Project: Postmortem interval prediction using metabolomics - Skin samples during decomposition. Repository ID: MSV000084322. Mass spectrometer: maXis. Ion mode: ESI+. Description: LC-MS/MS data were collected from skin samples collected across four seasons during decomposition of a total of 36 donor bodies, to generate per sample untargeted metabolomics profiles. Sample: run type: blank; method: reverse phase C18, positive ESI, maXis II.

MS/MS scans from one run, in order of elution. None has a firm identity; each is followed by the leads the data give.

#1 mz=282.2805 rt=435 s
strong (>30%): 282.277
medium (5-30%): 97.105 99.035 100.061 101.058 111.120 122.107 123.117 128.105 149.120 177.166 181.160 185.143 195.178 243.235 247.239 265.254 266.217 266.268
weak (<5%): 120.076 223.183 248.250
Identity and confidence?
Best ion formula, uncertain: C18H36NO+.

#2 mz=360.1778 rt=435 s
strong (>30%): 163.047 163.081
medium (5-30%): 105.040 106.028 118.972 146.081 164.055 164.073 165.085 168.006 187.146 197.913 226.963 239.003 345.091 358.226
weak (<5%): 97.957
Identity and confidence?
Best ion formula, uncertain: C20H26NO5+. This scan alone may not settle the call. Much of the strong signal is not assigned to this ion.

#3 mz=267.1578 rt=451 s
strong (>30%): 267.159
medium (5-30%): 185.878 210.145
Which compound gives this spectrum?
Best ion formula, uncertain: C15H23O4+. This scan alone may not settle the call.

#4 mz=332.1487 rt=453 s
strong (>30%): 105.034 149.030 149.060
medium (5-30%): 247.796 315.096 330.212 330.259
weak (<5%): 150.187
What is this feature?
Best ion formula, uncertain: C18H22NO5+.
Annotated peaks: 149.060: C9H9O2+; 105.034: C7H5O+

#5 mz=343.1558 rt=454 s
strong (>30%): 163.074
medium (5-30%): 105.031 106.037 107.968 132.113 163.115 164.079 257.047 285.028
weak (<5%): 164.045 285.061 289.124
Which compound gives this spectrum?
[M+H]+ of C20H22O5; best candidate, uncertain: Di(propylene glycol) dibenzoate, CC(COCC(C)OC(=O)c1ccccc1)OC(=O)c1ccccc1. This scan alone may not settle the call.
Candidates for C20H22O5 [M+H]+, with the chance of each: 0.50 Di(propylene glycol) dibenzoate, CC(COCC(C)OC(=O)c1ccccc1)OC(=O)c1ccccc1; 0.07 2-(2-benzoyloxypropoxy)propyl benzoate, CC(COC(=O)c1ccccc1)OCC(C)OC(=O)c1ccccc1; 0.07 3-(3-benzoyloxypropoxy)propyl benzoate, O=C(OCCCOCCCOC(=O)c1ccccc1)c1ccccc1; 0.03 3-(2-benzoyloxypropoxy)propyl benzoate, CC(COCCCOC(=O)c1ccccc1)OC(=O)c1ccccc1; 0.33 not listed
Annotated peaks: 289.124: C20H17O2+ (3 H2O lost); 257.047: C14H9O5+ (C6H14 lost); 163.074: C10H11O2+

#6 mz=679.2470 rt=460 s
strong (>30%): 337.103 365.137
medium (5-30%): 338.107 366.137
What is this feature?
Tentative formulas, best first: C29H43O18+ (97% of fragment height). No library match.

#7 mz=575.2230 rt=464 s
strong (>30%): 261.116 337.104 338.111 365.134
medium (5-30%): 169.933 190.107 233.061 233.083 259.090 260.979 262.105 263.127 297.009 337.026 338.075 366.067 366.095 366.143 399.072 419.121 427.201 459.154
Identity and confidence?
Ion C31H36NaO9+, likely [M+Na]+ of C31H36O9; structure open.
Annotated peaks: 365.134: C20H22NaO5+; 233.083: C13H13O4+

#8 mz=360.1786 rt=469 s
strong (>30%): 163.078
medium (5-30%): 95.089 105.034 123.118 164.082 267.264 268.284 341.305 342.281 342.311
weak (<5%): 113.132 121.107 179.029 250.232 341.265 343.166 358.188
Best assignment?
Ion formula C20H26NO5+; adduct and structure open. This scan alone may not settle the call. Much of the strong signal is not assigned to this ion.

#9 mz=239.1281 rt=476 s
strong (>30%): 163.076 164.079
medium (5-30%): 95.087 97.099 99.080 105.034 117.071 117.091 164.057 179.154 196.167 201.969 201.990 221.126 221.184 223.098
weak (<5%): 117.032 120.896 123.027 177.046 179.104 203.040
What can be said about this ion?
Ion C13H19O4+, likely [M+H]+ of C13H18O4; structure open. Class: Benzene and substituted derivatives. This scan alone may not settle the call.
Candidates for C13H18O4 [M+H]+, with the chance of each: 0.29 1-(2-hydroxypropoxy)propan-2-yl benzoate, CC(O)COCC(C)OC(=O)c1ccccc1; 0.06 1-(1-hydroxypropan-2-yloxy)propan-2-yl benzoate, CC(CO)OCC(C)OC(=O)c1ccccc1; 0.65 not listed
Annotated peaks: 223.098: C12H15O4+ (CH4 lost); 163.076: C10H11O2+ (C3H8O2 lost); 117.091: C6H13O2+; 117.071: C9H9+; 117.032: C8H5O+; 105.034: C7H5O+; 99.080: C6H11O+; 95.087: C7H11+

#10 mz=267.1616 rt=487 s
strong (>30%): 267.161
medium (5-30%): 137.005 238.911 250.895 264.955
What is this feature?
Best ion formula, uncertain: C15H23O4+. This scan alone may not settle the call.

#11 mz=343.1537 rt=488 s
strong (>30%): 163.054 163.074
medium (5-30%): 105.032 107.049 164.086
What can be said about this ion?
[M+H]+ of C20H22O5, probably Di(propylene glycol) dibenzoate, CC(COCC(C)OC(=O)c1ccccc1)OC(=O)c1ccccc1.
Candidates for C20H22O5 [M+H]+, with the chance of each: 0.82 Di(propylene glycol) dibenzoate, CC(COCC(C)OC(=O)c1ccccc1)OC(=O)c1ccccc1; 0.18 not listed
Annotated peaks: 163.074: C10H11O2+ (piece *CC(C)OC(=O)c1ccccc1); 163.054: C13H7+; 107.049: C7H7O+ (piece *C(=O)c1ccccc1)

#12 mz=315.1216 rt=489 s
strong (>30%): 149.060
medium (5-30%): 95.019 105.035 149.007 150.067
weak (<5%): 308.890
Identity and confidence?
[M+H]+ of C18H18O5, probably Diethylene glycol dibenzoate, O=C(OCCOCCOC(=O)c1ccccc1)c1ccccc1.
Candidates for C18H18O5 [M+H]+, with the chance of each: 0.83 Diethylene glycol dibenzoate, O=C(OCCOCCOC(=O)c1ccccc1)c1ccccc1; 0.17 not listed
Annotated peaks: 149.060: C9H9O2+ (piece *CCOC(=O)c1ccccc1); 105.035: C7H5O+ benzoyl

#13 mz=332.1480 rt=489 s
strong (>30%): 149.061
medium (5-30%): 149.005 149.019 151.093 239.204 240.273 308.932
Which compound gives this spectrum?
Ion formula C18H22NO5+; adduct and structure open. This scan alone may not settle the call.
Candidates for C18H18O5 [M+NH4]+, with the chance of each: 0.30 Diethylene glycol dibenzoate, O=C(OCCOCCOC(=O)c1ccccc1)c1ccccc1; 0.70 not listed
Annotated peaks: 149.061: C9H9O2+

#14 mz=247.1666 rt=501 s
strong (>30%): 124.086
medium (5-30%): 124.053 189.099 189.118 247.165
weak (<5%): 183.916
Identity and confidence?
Best ion formula, uncertain: C12H19N6+. This scan alone may not settle the call.
Annotated peaks: 247.165: C12H19N6+ precursor; 124.086: C6H10N3+

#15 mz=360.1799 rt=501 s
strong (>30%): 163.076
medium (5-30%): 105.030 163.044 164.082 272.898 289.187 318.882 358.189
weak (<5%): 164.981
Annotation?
Best ion formula, uncertain: C20H26NO5+. This scan alone may not settle the call.
Candidates for C20H22O5 [M+NH4]+, with the chance of each: 0.08 Di(propylene glycol) dibenzoate, CC(COCC(C)OC(=O)c1ccccc1)OC(=O)c1ccccc1; 0.03 CC=Cc1ccc(OC(C)C(O)c2ccc3c(c2)OCO3)c(OC)c1; 0.89 not listed
Annotated peaks: 163.076: C10H11O2+

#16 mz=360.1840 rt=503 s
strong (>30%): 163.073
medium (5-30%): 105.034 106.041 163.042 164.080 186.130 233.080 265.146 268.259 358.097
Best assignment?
Best ion formula, uncertain: C20H26NO5+. Much of the strong signal is not assigned to this ion.

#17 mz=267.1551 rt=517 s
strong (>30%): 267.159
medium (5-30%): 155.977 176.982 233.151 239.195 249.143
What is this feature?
Best ion formula, uncertain: C15H23O4+. This scan alone may not settle the call.

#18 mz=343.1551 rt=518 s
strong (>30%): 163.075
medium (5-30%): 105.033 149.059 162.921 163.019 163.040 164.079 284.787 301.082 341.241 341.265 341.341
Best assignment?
[M+H]+ of C20H22O5; best candidate, uncertain: Di(propylene glycol) dibenzoate, CC(COCC(C)OC(=O)c1ccccc1)OC(=O)c1ccccc1. This scan alone may not settle the call.
Candidates for C20H22O5 [M+H]+, with the chance of each: 0.70 Di(propylene glycol) dibenzoate, CC(COCC(C)OC(=O)c1ccccc1)OC(=O)c1ccccc1; 0.04 2-(2-benzoyloxypropoxy)propyl benzoate, CC(COC(=O)c1ccccc1)OCC(C)OC(=O)c1ccccc1; 0.26 not listed
Annotated peaks: 163.075: C10H11O2+; 163.040: C9H7O3+; 149.059: C9H9O2+; 105.033: C7H5O+

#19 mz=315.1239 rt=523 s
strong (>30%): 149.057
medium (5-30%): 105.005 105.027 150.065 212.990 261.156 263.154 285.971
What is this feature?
Ion formula C18H19O5+; adduct and structure open. This scan alone may not settle the call. Much of the strong signal is not assigned to this ion.

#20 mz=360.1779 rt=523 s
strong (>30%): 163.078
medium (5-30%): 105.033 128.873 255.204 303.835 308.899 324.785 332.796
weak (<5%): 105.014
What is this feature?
Ion formula C20H26NO5+; adduct and structure open. This scan alone may not settle the call. Much of the strong signal is not assigned to this ion.

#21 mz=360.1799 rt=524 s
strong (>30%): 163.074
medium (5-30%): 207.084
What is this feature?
Best ion formula, uncertain: C20H26NO5+. This scan alone may not settle the call.
Annotated peaks: 163.074: C10H11O2+

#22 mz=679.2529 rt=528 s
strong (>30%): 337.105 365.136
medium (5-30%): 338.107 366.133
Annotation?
Tentative formulas, best first: C33H43O15+ (100% of fragment height); C28H43N2O17+ (100% of fragment height); C40H39O10+ (100% of fragment height). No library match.
